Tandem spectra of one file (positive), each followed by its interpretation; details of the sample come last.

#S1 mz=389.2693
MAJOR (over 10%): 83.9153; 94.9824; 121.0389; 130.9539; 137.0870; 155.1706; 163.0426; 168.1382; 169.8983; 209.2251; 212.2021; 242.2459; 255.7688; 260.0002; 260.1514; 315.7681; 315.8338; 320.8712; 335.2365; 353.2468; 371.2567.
C24H37O4+; most likely C24H36O4 as [M+H]+. No structure assigned. Retention 8.2 min.

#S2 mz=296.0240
MAJOR (over 10%): 214.0414 [C13H9ClN+ (loss of CH3ClO2)]; 215.0491 [C13H10ClN+•]; 250.0179 [C13H10Cl2N+ (loss of CH2O2)]. MINOR (up to 10%): 216.0523; 251.0212; 278.0128.
[M+H]+ of C14H11Cl2NO2, probably Diclofenac, O=C(O)Cc1ccccc1Nc1c(Cl)cccc1Cl. Class: Benzene and substituted derivatives. (p = 0.80). Retention 8.6 min.
Structure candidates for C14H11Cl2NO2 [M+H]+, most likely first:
  Diclofenac, O=C(O)Cc1ccccc1Nc1c(Cl)cccc1Cl: 80%
  2-[3-amino-2-(2,6-dichlorophenyl)phenyl]acetic acid, Nc1cccc(CC(=O)O)c1-c1c(Cl)cccc1Cl: 5%
  not listed: 15%

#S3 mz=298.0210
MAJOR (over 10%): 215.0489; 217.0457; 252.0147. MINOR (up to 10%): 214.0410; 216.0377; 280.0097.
Ion formula probably C14H12Cl2NO2+. What was isolated is the M+2 isotope of that ion. Retention 8.6 min.

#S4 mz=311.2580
MAJOR (over 10%): 69.0695 [C5H9+]; 81.0694 [C6H9+]; 83.0851 [C6H11+]; 95.0850 [C7H11+]; 97.1006 [C7H13+]; 109.1007 [C8H13+]; 121.1007 [C9H13+]; 135.1163 [C10H15+]; 149.1320 [C11H17+]; 311.2574 [C19H35O3+ precursor]. MINOR (up to 10%): 55.0539 [C4H7+]; 57.0331 [C3H5O+]; 57.0695 [C4H9+]; 67.0538 [C5H7+]; 71.0851 [C5H11+]; 79.0538 [C6H7+]; 85.0643 [C5H9O+]; 85.1007 [C6H13+]; 93.0694 [C7H9+]; 97.0643 [C6H9O+]; 107.0851 [C8H11+]; 111.0799 [C7H11O+]; 111.1163 [C8H15+]; 122.1041; 123.1163 [C9H15+]; 125.0956 [C8H13O+]; 136.1197; 137.1320 [C10H17+]; 139.1112 [C9H15O+]; 151.1476 [C11H19+]; 153.1270 [C10H17O+]; 163.1476 [C12H19+]; 167.1426 [C11H19O+]; 177.1632 [C13H21+]; 219.2102 [C16H27+ (loss of C3H8O3)]; 237.2208 [C16H29O+ (loss of C3H6O2)].
C19H35O3+; most likely C19H36O4 as [M+H-H2O]+. No structure assigned. Class: Glycerolipids. (p = 0.88). Retention 8.7 min.

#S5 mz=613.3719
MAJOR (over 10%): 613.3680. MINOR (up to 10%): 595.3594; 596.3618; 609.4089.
C34H54NaO8+; most likely C34H54O8 as [M+Na]+. No structure assigned. Retention 9.3 min.

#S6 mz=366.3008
MAJOR (over 10%): 88.0751 [C4H10NO+]; 106.0856 [C4H12NO2+]; 366.2989 [C22H40NO3+ precursor]. MINOR (up to 10%): 70.0647 [C4H8N+]; 86.0595 [C4H8NO+]; 95.0848; 104.0700 [C4H10NO2+]; 107.0849; 121.1004; 149.1316; 243.2097; 261.2208 [C18H29O+]; 305.2463 [C20H33O2+ (loss of C2H7NO)]; 307.2622; 348.2878 [C22H38NO2+ (loss of H2O)].
Tentatively the lipid FA 18:3 amide of diethanolamine (C22H39NO3, [M+H]+). (p = 0.63). Retention 9.5 min.

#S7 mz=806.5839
MAJOR (over 10%): 71.0853 [C5H11+]; 87.0432 [C4H7O2+]; 89.0591 [C4H9O2+]; 117.0906 [C6H13O2+]; 133.0852 [C6H13O3+]; 177.1117 [C8H17O4+]; 184.0733; 311.2950. MINOR (up to 10%): 77.9595; 97.1008 [C7H13+]; 98.8544; 113.1324 [C8H17+]; 131.0702 [C6H11O3+]; 185.0187; 212.0274; 226.8006; 266.8108; 299.9231; 345.3602; 353.9539; 511.0343; 576.3027; 586.3388; 685.7723; 746.3851; 755.8485.
Tentatively CCCCCCCCCCCOCCOCCOCCOCCOCCOCCOCCOCCOCCOCCOCCOCCOCCOCCO or a related isomer (C39H80O15, [M+NH4]+). Class: Organooxygen compounds. (p = 0.52). Retention 9.6 min.
Structure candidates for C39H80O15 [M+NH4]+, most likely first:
  CCCCCCCCCCCOCCOCCOCCOCCOCCOCCOCCOCCOCCOCCOCCOCCOCCOCCO: 39%
  not listed: 61%

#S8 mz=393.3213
MAJOR (over 10%): 57.0700 [C4H9+]; 59.0487 [C3H7O+]; 71.0851 [C5H11+]; 89.0591; 97.1005 [C7H13+]; 107.0697 [C4H11O3+]; 117.0904 [C6H13O2+]. MINOR (up to 10%): 69.0698 [C5H9+]; 83.0852 [C6H11+]; 85.1005 [C6H13+]; 95.0850; 101.0957; 107.0850 [C8H11+]; 109.1009 [C8H13+]; 111.1163; 113.1318 [C8H17+]; 121.1011; 123.1162 [C9H15+]; 125.0957 [C8H13O+]; 130.0860; 133.0856; 133.1012; 135.1166; 147.1022; 147.1163; 159.1171; 161.1320 [C12H17+]; 163.1474; 165.1118; 173.1322; 211.1479; 223.1502; 279.2107; 375.1921; 375.2255; 375.2906.
C21H45O6+; most likely C21H44O6 as [M+H]+. No structure assigned. (p = 0.75). Retention 9.7 min.

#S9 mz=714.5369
MAJOR (over 10%): 57.0330 [C3H5O+]; 59.0486 [C3H7O+]; 99.0796 [C6H11O+]; 115.0747 [C6H11O2+]; 117.0902 [C6H13O2+]; 157.1215 [C9H17O2+]. MINOR (up to 10%): 50.0759; 50.8950; 62.0846; 79.0423; 81.0695 [C6H9+]; 97.0644 [C6H9O+]; 98.8828; 101.0955 [C6H13O+]; 103.0940; 125.8760; 145.1127; 175.1327; 214.9747; 215.1620; 280.2221; 327.8053; 507.2083.
Ion formula probably C36H76NO12+. (p = 0.57). Retention 10.0 min.
Structure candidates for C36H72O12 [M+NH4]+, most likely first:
  C=CCOCC(C)OCC(C)OCC(C)OCC(C)OCC(C)OCC(C)OCC(C)OCC(C)OCC(C)OCC(C)OCC(C)O (in silico): 14%
  not listed: 86%

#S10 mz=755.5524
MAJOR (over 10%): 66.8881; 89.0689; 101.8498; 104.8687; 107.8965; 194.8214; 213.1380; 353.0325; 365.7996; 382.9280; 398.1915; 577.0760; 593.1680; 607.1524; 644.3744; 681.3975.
Ion formula probably C39H79O13+. This ion alone may not settle the call. Retention 10.2 min.

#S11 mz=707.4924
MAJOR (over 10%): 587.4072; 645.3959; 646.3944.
The ion is C35H72NaO12+. This ion alone may not settle the call. Retention 10.2 min.

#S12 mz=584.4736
MAJOR (over 10%): 57.0695 [C4H9+]; 59.0487 [C3H7O+]; 71.0851 [C5H11+]; 89.0592 [C4H9O2+]; 113.1317 [C8H17+]; 117.0905 [C6H13O2+]; 133.0852 [C6H13O3+]; 199.1682 [C12H23O2+]; 227.1998 [C14H27O2+]; 255.2311 [C16H31O2+]; 283.2621 [C18H35O2+]; 311.2932 [C20H39O2+]. MINOR (up to 10%): 50.9640; 53.9782; 69.0695; 83.0852 [C6H11+]; 85.1006 [C6H13+]; 90.0625; 94.9416; 97.1005 [C7H13+]; 99.0800; 101.0957; 107.0695 [C4H11O3+]; 111.1162 [C8H15+]; 114.9669; 115.0746; 147.1007 [C7H15O3+]; 171.1737 [C11H23O+]; 175.1322 [C9H19O3+]; 177.1118 [C8H17O4+]; 223.1551; 233.1744; 334.2393; 349.1248; 399.3017; 584.4802.
Ion formula probably C30H66NO9+. (p = 0.58). Retention 10.5 min.
Structure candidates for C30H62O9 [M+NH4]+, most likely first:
  CCCCCCCCCCCCOCC(C)OCC(C)OCCOCCOCCOCCOCCOCCO: 30%
  CCCCCCCCCCCCCCOCCOCCOCCOCCOCCOCCOCCOCCO: 12%
  not listed: 58%

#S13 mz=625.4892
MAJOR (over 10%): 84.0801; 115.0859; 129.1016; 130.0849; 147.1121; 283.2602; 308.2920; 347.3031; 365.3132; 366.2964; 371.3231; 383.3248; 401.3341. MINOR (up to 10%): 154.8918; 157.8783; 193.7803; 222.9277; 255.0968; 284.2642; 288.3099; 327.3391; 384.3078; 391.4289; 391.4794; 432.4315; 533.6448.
Low-mass fragments fit 147.1121 C6H15N2O2+, 129.1016 C6H13N2O+, 115.0859 C5H11N2O+, 84.0801 C5H10N+. Possible markers: 84.0801 (lysine or pipecolate immonium). Formula: undetermined. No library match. Retention 10.7 min.

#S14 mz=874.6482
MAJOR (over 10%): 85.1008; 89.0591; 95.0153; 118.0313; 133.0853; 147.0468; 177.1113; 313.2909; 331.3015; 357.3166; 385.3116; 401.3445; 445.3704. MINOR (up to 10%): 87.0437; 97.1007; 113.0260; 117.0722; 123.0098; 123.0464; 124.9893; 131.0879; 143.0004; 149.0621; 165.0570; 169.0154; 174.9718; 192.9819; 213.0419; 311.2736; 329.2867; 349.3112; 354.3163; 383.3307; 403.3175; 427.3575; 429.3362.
Ion formula probably C44H92NO15+. This scan alone may not settle the call. Retention 11.0 min.

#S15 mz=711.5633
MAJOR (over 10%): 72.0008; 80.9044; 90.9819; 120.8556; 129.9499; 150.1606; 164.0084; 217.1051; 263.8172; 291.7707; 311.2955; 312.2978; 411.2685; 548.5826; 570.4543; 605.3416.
Ion formula probably C38H79O11+. This ion alone may not settle the call. Retention 11.3 min.

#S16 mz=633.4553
MAJOR (over 10%): 633.4527 [C32H66NaO10+ precursor]. MINOR (up to 10%): 281.2447 [C16H34NaO2+]; 283.2626 [C18H35O2+]; 284.2653; 309.2782 [C20H37O2+]; 311.2918; 339.2497 [C18H36NaO4+]; 421.2650; 548.4230; 617.4401.
C32H66NaO10+; most likely C32H66O10 as [M+Na]+. No structure assigned. This ion alone may not settle the call. (p = 0.76). Retention 11.8 min.

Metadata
Source given for the study: environmental samples
Mass spectrometer: LTQ Orbitrap Elite
Study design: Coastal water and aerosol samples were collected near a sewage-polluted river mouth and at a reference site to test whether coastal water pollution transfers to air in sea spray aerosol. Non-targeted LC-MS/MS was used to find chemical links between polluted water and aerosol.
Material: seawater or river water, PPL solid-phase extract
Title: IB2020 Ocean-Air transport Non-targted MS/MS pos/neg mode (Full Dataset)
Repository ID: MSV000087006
